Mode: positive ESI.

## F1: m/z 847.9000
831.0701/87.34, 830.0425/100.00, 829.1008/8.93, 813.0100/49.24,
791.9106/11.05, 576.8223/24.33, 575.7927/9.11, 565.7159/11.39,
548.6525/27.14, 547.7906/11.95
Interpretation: Tentative composition C57H116NO2+. What was isolated is the M+1 isotope of that ion. Observed at 72.8 min.

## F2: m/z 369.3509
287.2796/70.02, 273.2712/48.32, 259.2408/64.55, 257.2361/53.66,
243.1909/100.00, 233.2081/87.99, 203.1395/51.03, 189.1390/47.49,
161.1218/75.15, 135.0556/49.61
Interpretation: Ion formula C27H45+; adduct and structure open. A better scan would help confirm this. Some main peaks are unassigned, so the spectrum may be mixed. Observed at 72.8 min.

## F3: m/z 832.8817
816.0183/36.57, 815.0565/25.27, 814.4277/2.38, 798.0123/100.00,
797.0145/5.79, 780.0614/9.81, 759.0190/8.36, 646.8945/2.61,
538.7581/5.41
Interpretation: Tentative composition C56H114NO2+. A better scan would help confirm this. Some main peaks are unassigned, so the spectrum may be mixed. Observed at 72.8 min.

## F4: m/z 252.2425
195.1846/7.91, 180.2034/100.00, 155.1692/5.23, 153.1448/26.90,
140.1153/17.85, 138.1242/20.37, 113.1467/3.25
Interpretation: Tentative composition C15H30N3+. A better scan would help confirm this. Some main peaks are unassigned, so the spectrum may be mixed. Observed at 72.9 min.

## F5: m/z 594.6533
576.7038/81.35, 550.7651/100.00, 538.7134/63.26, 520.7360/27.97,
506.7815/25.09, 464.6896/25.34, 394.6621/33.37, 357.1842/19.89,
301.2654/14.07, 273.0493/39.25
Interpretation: Ion formula C40H84NO+; adduct and structure open. A better scan would help confirm this. Observed at 73.4 min.

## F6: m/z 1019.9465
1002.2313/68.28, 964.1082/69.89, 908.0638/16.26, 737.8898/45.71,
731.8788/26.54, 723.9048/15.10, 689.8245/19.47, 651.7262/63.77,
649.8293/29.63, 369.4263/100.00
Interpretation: Tentative composition C72H123O2+. A better scan would help confirm this. Observed at 73.5 min.

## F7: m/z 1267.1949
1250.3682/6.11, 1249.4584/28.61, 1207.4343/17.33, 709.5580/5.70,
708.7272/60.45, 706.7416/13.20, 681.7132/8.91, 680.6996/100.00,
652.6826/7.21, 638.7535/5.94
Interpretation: Tentative composition C86H156NO4+. Another ion of the same compound would help confirm this. Some main peaks are unassigned, so the spectrum may be mixed. Observed at 73.5 min.

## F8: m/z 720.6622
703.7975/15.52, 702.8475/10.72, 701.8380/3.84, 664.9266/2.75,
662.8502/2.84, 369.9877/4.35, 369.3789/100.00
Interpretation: Tentative composition C49H86NO2+. A better scan would help confirm this. Some main peaks are unassigned, so the spectrum may be mixed. Observed at 73.6 min.

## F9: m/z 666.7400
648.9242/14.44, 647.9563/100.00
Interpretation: Reads as inorganic or metal-containing ion. Estimated probability 0.80. Observed at 73.6 min.

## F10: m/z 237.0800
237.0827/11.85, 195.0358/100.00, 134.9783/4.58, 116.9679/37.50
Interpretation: Likely calcium adduct ion: CaC8H21O3S+. Estimated probability 0.93. Observed at 73.7 min.

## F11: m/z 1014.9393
998.1343/29.44, 997.4935/9.92, 743.8429/2.75, 716.6763/3.14,
715.8092/100.00 C51H103+, 713.9023/3.29, 687.7677/40.06, 659.7700/22.41,
631.6843/15.77, 603.6650/49.71
Interpretation: Tentative composition C65H124NO6+. Class: Glycerolipids. Estimated probability 0.86. Observed at 73.8 min.

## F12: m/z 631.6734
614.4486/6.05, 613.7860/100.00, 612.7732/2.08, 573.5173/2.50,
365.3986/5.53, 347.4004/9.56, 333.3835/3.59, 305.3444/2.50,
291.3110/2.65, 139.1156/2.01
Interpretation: Ion formula C44H87O+; adduct and structure open. A better scan would help confirm this. Some main peaks are unassigned, so the spectrum may be mixed. Observed at 73.8 min.

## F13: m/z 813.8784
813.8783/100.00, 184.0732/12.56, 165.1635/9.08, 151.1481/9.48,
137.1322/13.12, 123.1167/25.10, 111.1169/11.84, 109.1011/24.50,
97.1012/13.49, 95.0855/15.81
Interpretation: Low-mass fragments fit 165.1635 C12H21+, 151.1481 C11H19+, 137.1322 C10H17+, 123.1167 C9H15+, 111.1169 C8H15+, 109.1011 C8H13+, 97.1012 C7H13+, 95.0855 C7H11+. No formula scored well. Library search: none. Observed at 73.9 min.

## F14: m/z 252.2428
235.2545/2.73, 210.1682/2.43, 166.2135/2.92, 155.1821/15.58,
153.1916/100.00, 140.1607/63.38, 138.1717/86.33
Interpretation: Ion formula C15H30N3+; adduct and structure open. A better scan would help confirm this. Some main peaks are unassigned, so the spectrum may be mixed. Observed at 73.9 min.

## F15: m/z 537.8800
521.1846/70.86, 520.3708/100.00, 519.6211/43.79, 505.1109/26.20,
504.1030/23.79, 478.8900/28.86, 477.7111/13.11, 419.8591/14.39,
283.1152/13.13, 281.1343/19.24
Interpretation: Reads as inorganic or metal-containing ion. A better scan would help confirm this. Estimated probability 0.78. Observed at 74.1 min.

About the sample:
Source: Homo sapiens
Instrument: LTQ Orbitrap Velos
Material: primary human airway epithelial cells
Treatment: mock infection
Method: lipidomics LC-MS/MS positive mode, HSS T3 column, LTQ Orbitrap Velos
Time: 48 h
Dataset: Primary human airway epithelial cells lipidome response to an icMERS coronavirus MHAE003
